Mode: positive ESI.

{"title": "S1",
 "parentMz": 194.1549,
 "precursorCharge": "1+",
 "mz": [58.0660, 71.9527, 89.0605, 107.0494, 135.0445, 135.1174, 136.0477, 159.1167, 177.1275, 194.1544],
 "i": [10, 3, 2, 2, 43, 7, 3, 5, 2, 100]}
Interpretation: Likely formula C12H19NO ([M+H]+, ion C12H20NO+). Observed at 5.7 min.

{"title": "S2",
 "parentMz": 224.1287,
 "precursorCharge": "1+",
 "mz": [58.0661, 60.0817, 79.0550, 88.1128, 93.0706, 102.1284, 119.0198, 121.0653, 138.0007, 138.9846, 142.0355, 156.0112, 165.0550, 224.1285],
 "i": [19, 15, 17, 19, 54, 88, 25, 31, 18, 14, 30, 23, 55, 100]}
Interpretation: The ion is C12H18NO3+. A better scan would help confirm this. Observed at 5.7 min.

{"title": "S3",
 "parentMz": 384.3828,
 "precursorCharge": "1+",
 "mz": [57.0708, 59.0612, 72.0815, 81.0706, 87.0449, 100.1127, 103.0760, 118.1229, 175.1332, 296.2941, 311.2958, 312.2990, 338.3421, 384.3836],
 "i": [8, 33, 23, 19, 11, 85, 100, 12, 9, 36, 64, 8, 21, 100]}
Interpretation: Tentatively Diethylaminoethyl stearate, CCCCCCCCCCCCCCCCCC(=O)OCCN(CC)CC or a related isomer (C24H49NO2, [M+H]+). Class: Fatty Acyls. Observed at 5.8 min.
Chance of each structure for C24H49NO2 [M+H]+: Diethylaminoethyl stearate, CCCCCCCCCCCCCCCCCC(=O)OCCN(CC)CC 57%; not listed 43%
Peak formulas, by exact mass: 384.3836 precursor; 338.3421 C22H44NO+ loss of C2H6O; 311.2958 C20H39O2+ loss of C4H11N; 118.1229 C6H16NO+; 103.0760 C5H11O2+; 100.1127 C6H14N+; 87.0449 C4H7O2+; 81.0706 C6H9+; 72.0815 C4H10N+; 57.0708 C4H9+

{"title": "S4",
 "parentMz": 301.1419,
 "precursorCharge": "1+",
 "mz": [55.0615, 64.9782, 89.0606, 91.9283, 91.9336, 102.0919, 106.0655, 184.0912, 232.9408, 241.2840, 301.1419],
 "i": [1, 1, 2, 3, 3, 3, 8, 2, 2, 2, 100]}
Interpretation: By mass alone: 106.0655 C7H8N+, 89.0606 C4H9O2+. Observed at 5.8 min.

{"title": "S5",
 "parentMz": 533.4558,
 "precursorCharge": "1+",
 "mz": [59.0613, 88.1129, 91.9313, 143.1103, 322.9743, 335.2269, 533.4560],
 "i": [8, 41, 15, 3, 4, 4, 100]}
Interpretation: The ion is C32H62NaO4+. Another ion of the same compound would help confirm this. Observed at 6.0 min.

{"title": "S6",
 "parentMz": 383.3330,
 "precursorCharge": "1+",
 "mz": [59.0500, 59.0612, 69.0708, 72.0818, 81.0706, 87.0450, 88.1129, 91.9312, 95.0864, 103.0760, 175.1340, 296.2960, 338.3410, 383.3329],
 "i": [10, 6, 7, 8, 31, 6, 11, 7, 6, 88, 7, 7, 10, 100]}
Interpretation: By mass alone: 95.0864 C7H11+, 88.1129 C5H14N+, 87.0450 C4H7O2+, 81.0706 C6H9+, 72.0818 C4H10N+, 69.0708 C5H9+, 59.0612 C2H7N2+, 59.0500 C3H7O+. Observed at 6.2 min.

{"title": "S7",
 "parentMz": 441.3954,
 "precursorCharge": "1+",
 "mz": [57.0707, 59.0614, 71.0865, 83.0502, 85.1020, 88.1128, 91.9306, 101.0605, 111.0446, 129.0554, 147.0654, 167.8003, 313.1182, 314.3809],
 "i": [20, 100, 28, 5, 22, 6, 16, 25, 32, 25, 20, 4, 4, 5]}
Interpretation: Likely formula C27H52O4 ([M+H]+, ion C27H53O4+). Class: Fatty Acyls. Observed at 6.2 min.
Chance of each structure for C27H52O4 [M+H]+: CCCCCCCCCCCCCOC(=O)CCCCC(=O)OCCCCCCCC (in silico) 14%; not listed 86%
Peak formulas, by exact mass: 147.0654 C6H11O4+; 129.0554 C6H9O3+; 111.0446 C6H7O2+; 101.0605 C5H9O2+; 85.1020 C6H13+; 83.0502 C5H7O+; 71.0865 C5H11+; 57.0707 C4H9+

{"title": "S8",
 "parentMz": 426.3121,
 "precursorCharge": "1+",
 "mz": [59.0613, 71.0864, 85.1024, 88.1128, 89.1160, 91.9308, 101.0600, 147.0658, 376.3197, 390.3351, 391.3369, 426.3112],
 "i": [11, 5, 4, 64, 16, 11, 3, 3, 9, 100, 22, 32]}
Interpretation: Losses from the precursor: HCl to 390.3351. By mass alone: 88.1128 C5H14N+, 71.0864 C5H11+, 59.0613 C2H7N2+. Observed at 6.2 min.

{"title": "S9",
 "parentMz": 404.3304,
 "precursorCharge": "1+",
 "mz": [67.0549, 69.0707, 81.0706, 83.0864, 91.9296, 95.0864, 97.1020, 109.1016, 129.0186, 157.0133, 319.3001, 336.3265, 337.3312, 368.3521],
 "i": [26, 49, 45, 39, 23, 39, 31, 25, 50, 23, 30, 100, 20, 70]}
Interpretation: By mass alone: 109.1016 C8H13+, 97.1020 C7H13+, 95.0864 C7H11+, 83.0864 C6H11+, 81.0706 C6H9+, 69.0707 C5H9+, 67.0549 C5H7+. Observed at 6.2 min.

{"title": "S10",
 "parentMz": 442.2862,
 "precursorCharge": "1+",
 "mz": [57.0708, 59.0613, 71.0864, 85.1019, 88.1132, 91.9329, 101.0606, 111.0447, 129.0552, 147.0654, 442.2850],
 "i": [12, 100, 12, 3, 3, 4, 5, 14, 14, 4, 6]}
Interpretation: By mass alone: 101.0606 C5H9O2+, 71.0864 C5H11+, 59.0613 C2H7N2+, 57.0708 C4H9+. Observed at 6.2 min.

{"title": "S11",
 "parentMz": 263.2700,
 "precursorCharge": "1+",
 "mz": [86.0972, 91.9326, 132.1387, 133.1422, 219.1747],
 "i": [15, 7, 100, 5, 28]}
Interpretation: Best ion formula, uncertain: C14H35N2O2+. Observed at 6.2 min.
Peak formulas, by exact mass: 132.1387 C7H18NO+; 86.0972 C5H12N+

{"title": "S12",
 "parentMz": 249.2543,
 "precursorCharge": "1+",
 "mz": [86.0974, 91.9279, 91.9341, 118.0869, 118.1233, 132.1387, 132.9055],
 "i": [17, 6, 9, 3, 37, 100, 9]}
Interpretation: By mass alone: 132.1387 C7H18NO+, 118.1233 C6H16NO+. Observed at 6.2 min.

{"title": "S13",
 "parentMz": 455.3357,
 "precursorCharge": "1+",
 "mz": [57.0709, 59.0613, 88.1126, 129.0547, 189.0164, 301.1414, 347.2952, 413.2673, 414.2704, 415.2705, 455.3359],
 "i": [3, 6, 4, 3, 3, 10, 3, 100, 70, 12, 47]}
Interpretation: Best ion formula, uncertain: C24H48NaO6+. Another ion of the same compound would help confirm this. Much of the strong signal is not assigned to this ion. Observed at 6.3 min.

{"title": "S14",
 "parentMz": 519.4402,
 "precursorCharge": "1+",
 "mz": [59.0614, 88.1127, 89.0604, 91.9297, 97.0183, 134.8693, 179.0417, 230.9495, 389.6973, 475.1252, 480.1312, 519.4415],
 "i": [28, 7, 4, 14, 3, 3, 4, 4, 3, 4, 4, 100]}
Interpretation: The ion is C31H60NaO4+. Another ion of the same compound would help confirm this. Observed at 6.3 min.

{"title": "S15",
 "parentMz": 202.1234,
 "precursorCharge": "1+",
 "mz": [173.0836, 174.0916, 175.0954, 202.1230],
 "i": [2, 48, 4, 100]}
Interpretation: [M+H]+ of C13H15NO; best candidate, uncertain: 6-ethoxy-2,4-dimethylquinoline, CCOc1ccc2nc(C)cc(C)c2c1. Observed at 6.4 min.
Chance of each structure for C13H15NO [M+H]+: 6-ethoxy-2,4-dimethylquinoline, CCOc1ccc2nc(C)cc(C)c2c1 66%; not listed 34%
Peak formulas, by exact mass: 202.1230 precursor; 174.0916 C11H12NO+ loss of C2H4

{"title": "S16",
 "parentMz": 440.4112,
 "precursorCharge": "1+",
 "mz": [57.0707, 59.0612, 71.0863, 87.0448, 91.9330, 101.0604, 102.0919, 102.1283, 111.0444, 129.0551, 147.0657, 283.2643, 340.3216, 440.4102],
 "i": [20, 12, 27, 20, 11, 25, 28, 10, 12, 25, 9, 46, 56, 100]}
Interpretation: Likely formula C27H53NO3 ([M+H]+, ion C27H54NO3+). A better scan would help confirm this. Observed at 6.5 min.
Chance of each structure for C27H53NO3 [M+H]+: CCCCCCCCCCCCCCCC(=O)OCCN1C(C)(C)CC(O)CC1(C)C (in silico) 18%; not listed 82%
Peak formulas, by exact mass: 440.4102 precursor; 340.3216 C21H42NO2+; 283.2643 C18H35O2+; 129.0551 C6H9O3+; 111.0444 C6H7O2+; 102.1283 C6H16N+; 102.0919 C5H12NO+; 101.0604 C5H9O2+; 87.0448 C4H7O2+; 71.0863 C5H11+; 57.0707 C4H9+

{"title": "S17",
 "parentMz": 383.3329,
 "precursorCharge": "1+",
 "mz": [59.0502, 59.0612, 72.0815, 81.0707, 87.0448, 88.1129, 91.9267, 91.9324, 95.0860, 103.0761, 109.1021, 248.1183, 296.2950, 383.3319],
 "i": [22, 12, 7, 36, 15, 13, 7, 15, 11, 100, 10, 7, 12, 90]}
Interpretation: The ion is C27H43O+. A better scan would help confirm this. Much of the strong signal is not assigned to this ion. Observed at 6.5 min.

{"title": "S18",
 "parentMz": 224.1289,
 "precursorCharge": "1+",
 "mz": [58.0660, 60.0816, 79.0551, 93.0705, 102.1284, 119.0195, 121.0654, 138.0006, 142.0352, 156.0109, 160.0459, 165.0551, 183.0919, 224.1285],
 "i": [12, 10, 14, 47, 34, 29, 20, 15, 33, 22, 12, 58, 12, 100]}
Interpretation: The ion is C12H18NO3+. A better scan would help confirm this. Observed at 6.6 min.

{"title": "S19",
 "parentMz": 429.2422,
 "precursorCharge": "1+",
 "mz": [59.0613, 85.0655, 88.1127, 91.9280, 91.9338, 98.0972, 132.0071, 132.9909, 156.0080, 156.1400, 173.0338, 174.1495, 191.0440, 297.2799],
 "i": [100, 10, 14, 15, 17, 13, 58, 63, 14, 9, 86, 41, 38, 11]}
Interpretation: By mass alone: 156.1400 C9H18NO+, 98.0972 C6H12N+, 88.1127 C5H14N+, 59.0613 C2H7N2+. Observed at 6.6 min.

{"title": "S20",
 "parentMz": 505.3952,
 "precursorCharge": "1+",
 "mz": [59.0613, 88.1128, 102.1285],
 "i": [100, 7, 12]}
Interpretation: By mass alone: 102.1285 C6H16N+, 88.1128 C5H14N+, 59.0613 C2H7N2+. Observed at 6.6 min.

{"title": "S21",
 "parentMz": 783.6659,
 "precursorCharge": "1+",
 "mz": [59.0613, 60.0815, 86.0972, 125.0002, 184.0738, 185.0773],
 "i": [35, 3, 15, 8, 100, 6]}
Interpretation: By mass alone: 86.0972 C5H12N+, 59.0613 C2H7N2+. Observed at 6.6 min.

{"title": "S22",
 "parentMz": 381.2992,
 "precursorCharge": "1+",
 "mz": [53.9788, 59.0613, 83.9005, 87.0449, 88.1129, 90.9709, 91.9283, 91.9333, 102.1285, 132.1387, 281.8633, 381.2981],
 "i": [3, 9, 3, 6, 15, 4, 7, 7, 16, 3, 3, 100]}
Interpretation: The ion is C21H42NaO4+. Another ion of the same compound would help confirm this. Observed at 6.6 min.

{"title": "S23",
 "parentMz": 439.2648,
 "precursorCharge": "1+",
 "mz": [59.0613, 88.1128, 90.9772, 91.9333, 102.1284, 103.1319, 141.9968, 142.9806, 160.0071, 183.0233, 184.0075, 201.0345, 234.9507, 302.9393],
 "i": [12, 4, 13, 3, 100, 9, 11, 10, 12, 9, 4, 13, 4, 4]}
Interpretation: By mass alone: 102.1284 C6H16N+, 59.0613 C2H7N2+. Observed at 6.6 min.

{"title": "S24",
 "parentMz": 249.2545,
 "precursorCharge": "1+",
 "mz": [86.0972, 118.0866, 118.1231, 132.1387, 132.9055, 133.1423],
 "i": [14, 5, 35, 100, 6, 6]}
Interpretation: By mass alone: 132.1387 C7H18NO+, 118.1231 C6H16NO+. Observed at 6.6 min.

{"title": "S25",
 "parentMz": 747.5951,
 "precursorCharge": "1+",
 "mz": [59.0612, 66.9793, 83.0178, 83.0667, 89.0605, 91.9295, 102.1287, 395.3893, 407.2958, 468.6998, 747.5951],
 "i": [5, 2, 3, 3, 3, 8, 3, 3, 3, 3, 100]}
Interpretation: Best ion formula, uncertain: C42H84O8P+. A better scan would help confirm this. Observed at 6.7 min.

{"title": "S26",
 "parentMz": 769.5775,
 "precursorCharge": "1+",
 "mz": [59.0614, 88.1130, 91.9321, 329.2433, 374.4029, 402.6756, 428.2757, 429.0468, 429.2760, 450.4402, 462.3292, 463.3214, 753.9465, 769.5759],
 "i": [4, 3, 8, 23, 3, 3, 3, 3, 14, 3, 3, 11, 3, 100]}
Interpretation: By mass alone: 88.1130 C5H14N+, 59.0614 C2H7N2+. Observed at 6.7 min.

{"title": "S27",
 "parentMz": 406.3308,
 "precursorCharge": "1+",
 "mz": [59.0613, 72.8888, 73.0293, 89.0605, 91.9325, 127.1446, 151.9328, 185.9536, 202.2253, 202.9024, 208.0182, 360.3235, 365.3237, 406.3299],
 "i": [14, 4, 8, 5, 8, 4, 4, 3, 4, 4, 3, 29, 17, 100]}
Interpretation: By mass alone: 89.0605 C4H9O2+, 73.0293 C3H5O2+, 59.0613 C2H7N2+. Observed at 6.7 min.

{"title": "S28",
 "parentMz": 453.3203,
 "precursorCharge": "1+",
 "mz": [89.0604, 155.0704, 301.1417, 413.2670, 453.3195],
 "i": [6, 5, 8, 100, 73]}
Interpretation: Best ion formula, uncertain: C24H46NaO6+. A better scan would help confirm this. Much of the strong signal is not assigned to this ion. Observed at 6.7 min.

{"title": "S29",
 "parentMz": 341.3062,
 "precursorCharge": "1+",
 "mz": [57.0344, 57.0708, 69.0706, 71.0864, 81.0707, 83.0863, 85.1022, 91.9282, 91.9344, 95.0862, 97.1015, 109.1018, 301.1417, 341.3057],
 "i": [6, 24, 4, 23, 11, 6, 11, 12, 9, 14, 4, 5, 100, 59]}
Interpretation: The ion is C21H41O3+. Observed at 6.7 min.

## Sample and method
Organism: Homo sapiens
Mass spectrometer: Q-Exactive
Preparation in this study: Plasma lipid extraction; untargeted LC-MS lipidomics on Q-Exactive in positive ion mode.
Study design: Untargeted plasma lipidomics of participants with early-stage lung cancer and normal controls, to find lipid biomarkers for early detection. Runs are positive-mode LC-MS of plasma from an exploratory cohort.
Run details: clinical group: normal control; method: positive mode LC-MS, Q-Exactive; material: plasma
Data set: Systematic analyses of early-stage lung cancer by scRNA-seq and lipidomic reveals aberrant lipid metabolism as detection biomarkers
